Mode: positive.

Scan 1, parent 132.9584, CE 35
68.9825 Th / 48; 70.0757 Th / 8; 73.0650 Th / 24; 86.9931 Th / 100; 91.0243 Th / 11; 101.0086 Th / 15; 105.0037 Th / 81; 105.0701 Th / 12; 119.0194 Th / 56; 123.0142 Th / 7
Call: No confident match or formula. It comes off at 583 s.

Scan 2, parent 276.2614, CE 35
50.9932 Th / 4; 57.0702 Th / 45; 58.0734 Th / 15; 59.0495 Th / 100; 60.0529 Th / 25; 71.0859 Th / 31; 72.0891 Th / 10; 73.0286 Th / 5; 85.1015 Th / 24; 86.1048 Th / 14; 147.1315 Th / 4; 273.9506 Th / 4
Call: C16H35O3+; most likely C16H34O3 as [M+H]+. No structure assigned. What was isolated is the M+1 isotope of that ion. Confidence 0.92. It comes off at 583 s.

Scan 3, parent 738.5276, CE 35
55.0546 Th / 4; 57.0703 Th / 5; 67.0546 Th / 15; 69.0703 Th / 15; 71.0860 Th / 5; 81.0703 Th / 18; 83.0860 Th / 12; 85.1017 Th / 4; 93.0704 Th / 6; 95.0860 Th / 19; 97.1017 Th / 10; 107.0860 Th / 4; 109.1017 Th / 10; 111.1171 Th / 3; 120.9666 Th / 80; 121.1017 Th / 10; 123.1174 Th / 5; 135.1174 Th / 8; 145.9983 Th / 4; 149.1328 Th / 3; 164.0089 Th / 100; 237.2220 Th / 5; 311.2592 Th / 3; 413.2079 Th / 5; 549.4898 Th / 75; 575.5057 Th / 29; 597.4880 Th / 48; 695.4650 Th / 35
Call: Composition C38H77NO10P+; not identified further. Confidence 0.95. The spectrum may be mixed. It comes off at 583 s.

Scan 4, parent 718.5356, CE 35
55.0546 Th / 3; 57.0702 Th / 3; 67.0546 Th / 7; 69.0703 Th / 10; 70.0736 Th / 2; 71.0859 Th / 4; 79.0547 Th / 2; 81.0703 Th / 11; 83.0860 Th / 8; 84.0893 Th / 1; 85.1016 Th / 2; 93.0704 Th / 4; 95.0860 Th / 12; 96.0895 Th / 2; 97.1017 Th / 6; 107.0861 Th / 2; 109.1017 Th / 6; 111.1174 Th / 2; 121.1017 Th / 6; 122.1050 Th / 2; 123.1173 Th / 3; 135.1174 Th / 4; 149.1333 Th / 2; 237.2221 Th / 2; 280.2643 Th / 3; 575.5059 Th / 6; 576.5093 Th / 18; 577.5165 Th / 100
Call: Precursor loses C2H8NO4P to 577.5165. Composition C39H77NO8P+; not identified further. It comes off at 581 s.

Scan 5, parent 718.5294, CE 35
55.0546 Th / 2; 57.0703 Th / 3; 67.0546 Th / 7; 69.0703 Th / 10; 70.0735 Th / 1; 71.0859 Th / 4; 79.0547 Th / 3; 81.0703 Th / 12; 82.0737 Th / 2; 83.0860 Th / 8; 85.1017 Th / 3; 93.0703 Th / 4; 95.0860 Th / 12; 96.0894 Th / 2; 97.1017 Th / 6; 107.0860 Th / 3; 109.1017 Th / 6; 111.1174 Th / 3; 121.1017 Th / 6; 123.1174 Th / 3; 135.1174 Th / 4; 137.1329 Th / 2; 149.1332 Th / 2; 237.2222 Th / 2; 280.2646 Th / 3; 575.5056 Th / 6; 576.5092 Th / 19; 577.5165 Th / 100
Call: Small ions: 95.0860 C7H11+, 83.0860 C6H11+, 81.0703 C6H9+, 69.0703 C5H9+, 67.0546 C5H7+. It comes off at 586 s.

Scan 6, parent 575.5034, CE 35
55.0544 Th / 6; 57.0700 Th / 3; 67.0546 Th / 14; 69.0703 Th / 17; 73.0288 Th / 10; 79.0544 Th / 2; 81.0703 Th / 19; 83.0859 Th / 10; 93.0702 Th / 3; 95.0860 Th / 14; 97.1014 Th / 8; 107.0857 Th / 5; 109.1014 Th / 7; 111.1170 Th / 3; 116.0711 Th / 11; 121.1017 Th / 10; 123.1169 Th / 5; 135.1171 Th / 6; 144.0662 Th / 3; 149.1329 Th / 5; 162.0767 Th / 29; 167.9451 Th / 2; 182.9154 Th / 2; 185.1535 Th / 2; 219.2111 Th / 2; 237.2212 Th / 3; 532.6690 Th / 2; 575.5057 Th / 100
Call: Best ion formula, uncertain: C37H67O4+. The call may need more than this one scan. Confidence 0.56. It comes off at 582 s.

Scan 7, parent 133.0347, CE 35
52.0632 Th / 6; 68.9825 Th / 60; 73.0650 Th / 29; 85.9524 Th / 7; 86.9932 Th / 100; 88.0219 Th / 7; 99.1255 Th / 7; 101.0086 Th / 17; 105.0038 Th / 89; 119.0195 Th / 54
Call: Reads as magnesium adduct ion (MgC3H9O4+). Confidence 0.97. The spectrum may be mixed. It comes off at 582 s.

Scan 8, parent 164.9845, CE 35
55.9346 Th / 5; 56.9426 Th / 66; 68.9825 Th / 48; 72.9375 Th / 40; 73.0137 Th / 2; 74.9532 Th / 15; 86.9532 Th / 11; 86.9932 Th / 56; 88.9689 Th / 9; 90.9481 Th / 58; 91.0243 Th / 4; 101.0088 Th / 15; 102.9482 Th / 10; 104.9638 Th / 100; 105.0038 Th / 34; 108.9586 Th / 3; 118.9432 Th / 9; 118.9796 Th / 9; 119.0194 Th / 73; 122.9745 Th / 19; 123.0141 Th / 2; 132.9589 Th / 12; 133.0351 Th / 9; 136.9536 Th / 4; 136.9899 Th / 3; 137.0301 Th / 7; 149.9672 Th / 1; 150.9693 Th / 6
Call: Likely inorganic or metal-containing ion. Confidence 0.80. It comes off at 585 s.

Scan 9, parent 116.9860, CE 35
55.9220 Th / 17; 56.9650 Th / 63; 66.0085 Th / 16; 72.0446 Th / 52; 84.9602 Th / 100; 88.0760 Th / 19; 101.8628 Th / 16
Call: Likely inorganic or metal-containing ion. This scan alone may not settle the call. Confidence 0.78. It comes off at 582 s.

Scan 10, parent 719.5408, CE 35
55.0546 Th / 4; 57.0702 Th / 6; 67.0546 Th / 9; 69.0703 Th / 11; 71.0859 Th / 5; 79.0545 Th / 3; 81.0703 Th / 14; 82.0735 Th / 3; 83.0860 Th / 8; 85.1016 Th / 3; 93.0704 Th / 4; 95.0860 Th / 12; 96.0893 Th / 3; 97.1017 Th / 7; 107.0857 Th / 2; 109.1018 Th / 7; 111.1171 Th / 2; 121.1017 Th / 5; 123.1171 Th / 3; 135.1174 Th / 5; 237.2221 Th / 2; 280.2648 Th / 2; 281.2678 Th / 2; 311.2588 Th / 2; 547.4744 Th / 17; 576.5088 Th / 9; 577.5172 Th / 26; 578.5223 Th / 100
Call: Precursor loses C2H8NO4P to 578.5223. Composition C39H77NO8P+; not identified further. Class: Glycerophospholipids. What was isolated is the M+1 isotope of that ion. Confidence 0.95. It comes off at 585 s.

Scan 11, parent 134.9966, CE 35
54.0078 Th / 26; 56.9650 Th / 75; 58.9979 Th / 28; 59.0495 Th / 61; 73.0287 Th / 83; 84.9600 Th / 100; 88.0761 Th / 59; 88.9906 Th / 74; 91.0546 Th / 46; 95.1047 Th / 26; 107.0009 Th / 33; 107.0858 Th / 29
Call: Likely metal adduct ion. Confidence 0.85. The spectrum may be mixed. It comes off at 580 s.

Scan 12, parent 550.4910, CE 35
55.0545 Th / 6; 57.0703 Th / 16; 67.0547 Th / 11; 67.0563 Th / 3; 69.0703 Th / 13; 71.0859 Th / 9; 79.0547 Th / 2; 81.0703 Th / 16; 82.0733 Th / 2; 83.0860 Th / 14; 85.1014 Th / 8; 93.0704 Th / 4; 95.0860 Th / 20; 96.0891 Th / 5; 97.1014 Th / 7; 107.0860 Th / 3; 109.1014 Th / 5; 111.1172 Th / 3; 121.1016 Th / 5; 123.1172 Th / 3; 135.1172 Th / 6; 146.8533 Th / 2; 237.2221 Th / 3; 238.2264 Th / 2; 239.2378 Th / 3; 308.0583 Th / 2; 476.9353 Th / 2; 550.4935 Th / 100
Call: Best ion formula, uncertain: C35H65O4+. It comes off at 585 s.

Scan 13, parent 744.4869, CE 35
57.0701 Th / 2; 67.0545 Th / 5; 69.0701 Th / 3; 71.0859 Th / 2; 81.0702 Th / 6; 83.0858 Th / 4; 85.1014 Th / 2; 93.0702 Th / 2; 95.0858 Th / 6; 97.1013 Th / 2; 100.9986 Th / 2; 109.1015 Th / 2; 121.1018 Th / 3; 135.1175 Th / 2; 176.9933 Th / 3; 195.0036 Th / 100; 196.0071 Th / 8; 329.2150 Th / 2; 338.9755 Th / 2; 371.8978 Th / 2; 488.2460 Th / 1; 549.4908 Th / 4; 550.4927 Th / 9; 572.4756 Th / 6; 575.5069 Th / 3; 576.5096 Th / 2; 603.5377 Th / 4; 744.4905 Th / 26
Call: Best ion formula, uncertain: C38H73NaO10P+. It comes off at 580 s.

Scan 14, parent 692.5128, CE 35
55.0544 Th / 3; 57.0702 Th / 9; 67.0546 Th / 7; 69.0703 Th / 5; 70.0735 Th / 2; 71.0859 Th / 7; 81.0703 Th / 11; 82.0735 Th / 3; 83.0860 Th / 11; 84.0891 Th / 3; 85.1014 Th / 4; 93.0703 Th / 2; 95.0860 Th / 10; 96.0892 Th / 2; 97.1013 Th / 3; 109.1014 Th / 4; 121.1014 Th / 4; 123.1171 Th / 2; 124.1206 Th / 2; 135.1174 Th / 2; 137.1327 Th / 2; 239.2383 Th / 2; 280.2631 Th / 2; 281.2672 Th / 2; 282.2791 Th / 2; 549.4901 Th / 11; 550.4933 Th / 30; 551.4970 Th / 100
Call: Precursor loses C2H8NO4P to 551.4970. Small ions: 95.0860 C7H11+, 83.0860 C6H11+, 81.0703 C6H9+, 71.0859 C5H11+, 57.0702 C4H9+. It comes off at 584 s.

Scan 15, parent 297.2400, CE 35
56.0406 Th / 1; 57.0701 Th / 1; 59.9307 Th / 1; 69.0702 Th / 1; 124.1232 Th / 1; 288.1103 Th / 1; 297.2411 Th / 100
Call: Composition C16H34NaO3+; not identified further. Another ion of the same compound would help confirm this. It comes off at 581 s.

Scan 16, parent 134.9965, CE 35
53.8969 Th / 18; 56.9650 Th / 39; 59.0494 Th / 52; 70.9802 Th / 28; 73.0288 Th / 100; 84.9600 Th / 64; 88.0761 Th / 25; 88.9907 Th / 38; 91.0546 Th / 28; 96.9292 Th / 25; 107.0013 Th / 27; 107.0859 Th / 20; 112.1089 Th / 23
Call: Likely metal adduct ion. This scan alone may not settle the call. Confidence 0.83. The spectrum may be mixed. It comes off at 585 s.

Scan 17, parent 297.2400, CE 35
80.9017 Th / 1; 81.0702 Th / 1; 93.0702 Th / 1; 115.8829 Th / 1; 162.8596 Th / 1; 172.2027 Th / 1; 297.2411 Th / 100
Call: Composition C16H34NaO3+; not identified further. Another ion of the same compound would help confirm this. It comes off at 586 s.

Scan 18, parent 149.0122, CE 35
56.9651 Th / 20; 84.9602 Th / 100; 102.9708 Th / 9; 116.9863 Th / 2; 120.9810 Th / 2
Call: Reads as calcium adduct ion (CaC3H9O4+). Confidence 0.96. It comes off at 584 s.

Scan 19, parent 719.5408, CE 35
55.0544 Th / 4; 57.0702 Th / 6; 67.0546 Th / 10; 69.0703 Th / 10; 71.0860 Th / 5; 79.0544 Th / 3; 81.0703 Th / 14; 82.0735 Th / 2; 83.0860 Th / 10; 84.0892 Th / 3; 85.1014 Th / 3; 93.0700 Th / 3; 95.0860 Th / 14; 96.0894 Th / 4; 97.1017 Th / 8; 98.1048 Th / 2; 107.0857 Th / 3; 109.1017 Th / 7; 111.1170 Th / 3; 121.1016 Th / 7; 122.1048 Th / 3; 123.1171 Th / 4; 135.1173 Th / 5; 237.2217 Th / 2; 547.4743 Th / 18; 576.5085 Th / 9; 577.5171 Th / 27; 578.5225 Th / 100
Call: Precursor loses C2H8NO4P to 578.5225. Composition C39H77NO8P+; not identified further. Class: Glycerophospholipids. What was isolated is the M+1 isotope of that ion. Confidence 0.96. It comes off at 580 s.

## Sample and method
Organism: Vibrio cholerae
MS platform: Thermo Fusion Orbitrap
Study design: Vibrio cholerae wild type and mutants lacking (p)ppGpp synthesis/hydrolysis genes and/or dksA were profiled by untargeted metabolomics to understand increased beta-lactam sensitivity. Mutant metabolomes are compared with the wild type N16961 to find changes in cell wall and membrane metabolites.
Sample metadata: material: bacterial cells; strain: N16961 background; method: rp pos; factor: mutanat; sample source: Bacterial origin
Title: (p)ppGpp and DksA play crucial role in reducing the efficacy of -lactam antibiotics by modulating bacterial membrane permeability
